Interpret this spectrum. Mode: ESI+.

{"spectrum": "S1", "pepmass": 790.5602, "mz_values": [790.563, 788.605, 788.536, 788.361, 787.585, 774.554, 773.569, 702.470, 661.469, 653.556, 607.292, 551.353, 525.336, 511.125, 496.343, 477.282, 405.004, 343.222, 231.207, 217.193, 184.073, 183.156], "intensity_values": [92, 43, 48, 40, 72, 50, 42, 43, 54, 37, 113, 43, 47, 38, 45, 40, 43, 48, 37, 36, 1000, 48], "ann": ["precursor", "", "", "", "", "", "", "C37H69NO9P+", "", "", "", "", "", "", "", "C20H46O10P+", "", "", "", "", "C5H15NO4P+", ""]}
Annotation: Ion formula probably C42H81NO10P+. Class: Glycerophospholipids. Estimated probability 0.86. RT 9.0 min.

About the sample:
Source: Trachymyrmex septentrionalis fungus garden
MS platform: maXis
Method: C18 reversed phase, ESI, maXis Q-TOF
Extract: dichloromethane/methanol
Material: fungus garden
Title: NSF T septentrionalis Fungus Gardens Extracts 01
